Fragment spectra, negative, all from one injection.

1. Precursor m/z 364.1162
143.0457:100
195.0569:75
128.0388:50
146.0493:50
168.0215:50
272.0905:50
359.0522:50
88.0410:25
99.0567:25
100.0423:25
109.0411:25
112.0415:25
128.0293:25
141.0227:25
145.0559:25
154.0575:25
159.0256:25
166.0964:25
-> By mass alone: 143.0457 C5H7N2O3-, 99.0567 C4H7N2O-, 88.0410 C3H6NO2-. Elutes at 406 s.

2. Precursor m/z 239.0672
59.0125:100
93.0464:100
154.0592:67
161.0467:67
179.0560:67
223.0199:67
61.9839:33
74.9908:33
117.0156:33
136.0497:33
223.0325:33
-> Composition C10H11N2O5-; not identified further. This ion alone may not settle the call. Elutes at 405 s.

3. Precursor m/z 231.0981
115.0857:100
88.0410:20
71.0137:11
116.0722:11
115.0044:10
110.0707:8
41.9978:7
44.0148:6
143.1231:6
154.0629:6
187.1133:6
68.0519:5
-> Composition C9H15N2O5-; not identified further. This scan alone may not settle the call. Elutes at 411 s.

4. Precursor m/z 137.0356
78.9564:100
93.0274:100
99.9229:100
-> Composition C6H5N2O2-; not identified further. May be an in-source fragment. Some main peaks are unassigned, so the spectrum may be mixed. Elutes at 410 s.

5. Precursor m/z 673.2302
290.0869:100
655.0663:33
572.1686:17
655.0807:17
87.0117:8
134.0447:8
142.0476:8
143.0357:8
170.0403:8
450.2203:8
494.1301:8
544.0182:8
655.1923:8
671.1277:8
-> Ion C25H41N2O19-, likely [M-H]- of C25H42N2O19; structure open. Elutes at 407 s.
Peaks: 572.1686 C20H32N2O17-• | 494.1301 C22H24NO12- | 450.2203 C16H36NO13- | 290.0869 C11H16NO8- | 143.0357 C6H7O4- | 134.0447 C4H8NO4-
Ranked candidates for C25H42N2O19 [M-H]-: Adgggg, CC(=O)NC1C(O)CC(OC2C(O)C(CO)OC(OC3C(O)C(CO)OC(O)C3NC(C)=O)C2O)(C(=O)O)OC1C(O)C(O)CO, p=21% | 3'-SLN, CC(=O)NC1C(O)OC(CO)C(OC2OC(CO)C(O)C(OC3(C(=O)O)CC(O)C(NC(C)=O)C(C(O)C(O)CO)O3)C2O)C1O, p=6% | CC(=O)NC1C(O)OC(CO)C(OC2OC(COC3(C(=O)O)CC(O)C(N)C(C(O)C(O)COC(C)=O)O3)C(O)C(O)C2O)C1O, p=6% | CC(=O)NC1C(O)CC(O)(C(=O)O)OC1C(O)C(CO)OC1C(O)C(CO)OC(OC2C(O)C(CO)OC(O)C2NC(C)=O)C1O, p=5% | CC(=O)NC1C(O)OC(CO)C(O)C1OC1OC(CO)C(O)C(OC2(C(=O)O)CC(O)C(N)C(C(O)C(O)COC(C)=O)O2)C1O, p=4% | none of these, p=58%

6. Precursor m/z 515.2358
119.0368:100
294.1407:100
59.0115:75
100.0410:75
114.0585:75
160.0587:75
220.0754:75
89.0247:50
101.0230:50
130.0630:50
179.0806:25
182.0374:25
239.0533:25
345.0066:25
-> By mass alone: 100.0410 C4H6NO2-, 89.0247 C3H5O3-. Possible markers: 89.0247 (lactate). Elutes at 412 s.

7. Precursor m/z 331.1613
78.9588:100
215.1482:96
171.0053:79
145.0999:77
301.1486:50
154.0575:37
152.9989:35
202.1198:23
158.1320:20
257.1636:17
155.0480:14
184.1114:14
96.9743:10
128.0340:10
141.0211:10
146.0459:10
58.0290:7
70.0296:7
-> Ion C13H23N4O6-, likely [M-H]- of C13H24N4O6; structure open. Elutes at 405 s.

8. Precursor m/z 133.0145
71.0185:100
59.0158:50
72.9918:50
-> Composition C4H5O5-; not identified further. Some main peaks are unassigned, so the spectrum may be mixed. The spectrum may be mixed. Elutes at 407 s.

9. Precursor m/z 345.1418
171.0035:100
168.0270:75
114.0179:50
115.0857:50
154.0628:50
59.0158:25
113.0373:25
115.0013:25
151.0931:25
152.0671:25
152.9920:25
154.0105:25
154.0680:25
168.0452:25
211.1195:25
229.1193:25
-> Best ion formula, uncertain: C13H21N4O7-. This ion alone may not settle the call. The spectrum may be mixed. Elutes at 409 s.
Peaks: 229.1193 C10H17N2O4- | 171.0035 C5H3N2O5- | 168.0452 C11H6NO- | 154.0628 C6H8N3O2- | 152.0671 C3H10N3O4-

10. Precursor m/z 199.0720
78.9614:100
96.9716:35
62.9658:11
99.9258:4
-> Best ion formula, uncertain: C8H11N2O4-. May be an in-source fragment. Some main peaks are unassigned, so the spectrum may be mixed. Elutes at 411 s.

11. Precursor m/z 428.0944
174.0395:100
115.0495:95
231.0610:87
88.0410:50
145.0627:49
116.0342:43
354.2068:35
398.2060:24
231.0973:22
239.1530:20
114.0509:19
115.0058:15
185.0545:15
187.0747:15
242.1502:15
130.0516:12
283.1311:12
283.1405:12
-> By mass alone: 130.0516 C5H8NO3-, 116.0342 C4H6NO3-, 88.0410 C3H6NO2-. Elutes at 402 s.

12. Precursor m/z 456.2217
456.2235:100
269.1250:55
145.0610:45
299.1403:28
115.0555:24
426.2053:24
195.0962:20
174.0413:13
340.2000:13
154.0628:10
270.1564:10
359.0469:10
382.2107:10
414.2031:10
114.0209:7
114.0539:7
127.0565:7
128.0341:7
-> By mass alone: 145.0610 C5H9N2O3-, 115.0555 C9H7-. Elutes at 402 s.

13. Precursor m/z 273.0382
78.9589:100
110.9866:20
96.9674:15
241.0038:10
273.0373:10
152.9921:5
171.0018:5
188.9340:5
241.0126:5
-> Ion C7H14O9P-, likely [M-H]- of C7H15O9P; structure open. This scan alone may not settle the call. Elutes at 411 s.
Peaks: 273.0373 precursor | 241.0126 C6H10O8P- loss of CH4O | 78.9589 O3P-
Ranked candidates: 1-deoxy-D-xylulose 5-phosphate, CC(=O)C(O)C(O)COP(=O)(O)O as [M+CH3COO]-, p=11% | COP(=O)(O)OCC(O)C(O)C(O)C(O)C=O as [M-H]-, p=3% | none of these, p=86%

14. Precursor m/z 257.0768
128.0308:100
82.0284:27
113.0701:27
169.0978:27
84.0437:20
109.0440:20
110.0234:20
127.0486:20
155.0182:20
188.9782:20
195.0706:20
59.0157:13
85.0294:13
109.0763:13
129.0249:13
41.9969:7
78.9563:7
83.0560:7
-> Best ion formula, uncertain: C10H13N2O6-. Some main peaks are unassigned, so the spectrum may be mixed. Elutes at 405 s.

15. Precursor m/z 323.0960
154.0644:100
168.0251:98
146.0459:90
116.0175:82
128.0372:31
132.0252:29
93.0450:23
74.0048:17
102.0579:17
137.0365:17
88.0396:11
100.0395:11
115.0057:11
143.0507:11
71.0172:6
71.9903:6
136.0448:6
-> By mass alone: 100.0395 C4H6NO2-, 93.0450 C5H5N2-, 88.0396 C3H6NO2-. Elutes at 405 s.

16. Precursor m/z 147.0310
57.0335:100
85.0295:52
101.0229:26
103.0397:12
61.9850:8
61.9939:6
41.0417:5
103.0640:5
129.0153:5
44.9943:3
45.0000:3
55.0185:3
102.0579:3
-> By mass alone: 103.0397 C4H7O3-, 85.0295 C4H5O2-, 57.0335 C3H5O-. Elutes at 405 s.

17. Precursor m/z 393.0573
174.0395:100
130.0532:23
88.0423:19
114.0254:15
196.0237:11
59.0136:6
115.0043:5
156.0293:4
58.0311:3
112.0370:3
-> By mass alone: 115.0043 C4H3O4-, 59.0136 C2H3O2-. Elutes at 401 s.

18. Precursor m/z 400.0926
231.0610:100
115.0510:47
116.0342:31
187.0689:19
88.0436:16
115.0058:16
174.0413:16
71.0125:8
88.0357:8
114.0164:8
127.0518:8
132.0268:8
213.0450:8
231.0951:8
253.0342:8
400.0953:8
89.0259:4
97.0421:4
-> By mass alone: 116.0342 C4H6NO3-, 115.0510 C4H7N2O2-. Elutes at 402 s.

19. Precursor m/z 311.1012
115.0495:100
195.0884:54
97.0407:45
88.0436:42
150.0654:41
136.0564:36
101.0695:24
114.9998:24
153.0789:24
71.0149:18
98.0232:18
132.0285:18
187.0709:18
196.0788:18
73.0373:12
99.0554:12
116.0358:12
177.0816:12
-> By mass alone: 116.0358 C4H6NO3-, 97.0407 C4H5N2O-. Elutes at 403 s.

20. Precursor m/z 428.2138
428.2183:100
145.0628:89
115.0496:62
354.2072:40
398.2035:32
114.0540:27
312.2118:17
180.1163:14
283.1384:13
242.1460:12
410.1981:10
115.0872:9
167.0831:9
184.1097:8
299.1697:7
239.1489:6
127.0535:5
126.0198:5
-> Losses from the precursor: CH2O to 398.2035. By mass alone: 126.0198 C5H4NO3-, 115.0872 C5H11N2O-. Elutes at 411 s.

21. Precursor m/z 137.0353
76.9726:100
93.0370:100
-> Composition C6H5N2O2-; not identified further. This scan alone may not settle the call. Some main peaks are unassigned, so the spectrum may be mixed. Elutes at 407 s.

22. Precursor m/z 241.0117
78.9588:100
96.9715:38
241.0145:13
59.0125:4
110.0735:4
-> Ion C6H10O8P-, likely [M-H]- of C6H11O8P; structure open. This scan alone may not settle the call. Elutes at 404 s.
Peaks: 78.9588 O3P-
Ranked candidates for C6H11O8P [M-H]-: Inositol cyclic phosphate, O=P1(O)OC2C(O)C(O)C(O)C(O)C2O1, p=37% | O=C1COP(=O)(O)OCC(O)C(O)C1O, p=4% | O=P1(O)OC2OC(C(O)CO)C(O)C2O1, p=3% | none of these, p=56%

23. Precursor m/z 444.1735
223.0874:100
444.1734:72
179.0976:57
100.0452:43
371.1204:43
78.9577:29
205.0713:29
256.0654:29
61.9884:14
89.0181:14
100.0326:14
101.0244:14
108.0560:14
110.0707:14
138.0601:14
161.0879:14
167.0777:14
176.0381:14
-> By mass alone: 108.0560 C5H6N3-, 101.0244 C4H5O3-. Elutes at 407 s.

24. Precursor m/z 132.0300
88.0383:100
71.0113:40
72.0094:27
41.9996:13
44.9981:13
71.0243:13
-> Composition C4H6NO4-; not identified further. This scan alone may not settle the call. Elutes at 406 s.

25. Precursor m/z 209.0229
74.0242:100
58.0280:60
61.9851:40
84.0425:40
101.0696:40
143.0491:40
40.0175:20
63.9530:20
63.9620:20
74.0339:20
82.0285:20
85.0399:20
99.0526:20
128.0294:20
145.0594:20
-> By mass alone: 85.0399 C3H5N2O-, 74.0242 C2H4NO2-. Possible markers: 74.0242 (glycinate). Elutes at 408 s.

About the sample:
Organism or sample type: Homo sapiens
Mass spectrometer: ABI Sciex 6600 TripleTOF
Preparation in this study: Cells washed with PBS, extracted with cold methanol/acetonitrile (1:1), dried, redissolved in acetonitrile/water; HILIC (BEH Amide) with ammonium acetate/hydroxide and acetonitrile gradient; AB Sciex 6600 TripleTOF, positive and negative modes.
Sample: strain: PLC/PRF/5 (PLC) hepatocellular carcinoma cell line; material: Cultured cells; genotype: circLARP2 knockout; chromatography: HILIC; ACQUITY UPLC BEH Amide (100 x 2.1mm,1.7um)
Data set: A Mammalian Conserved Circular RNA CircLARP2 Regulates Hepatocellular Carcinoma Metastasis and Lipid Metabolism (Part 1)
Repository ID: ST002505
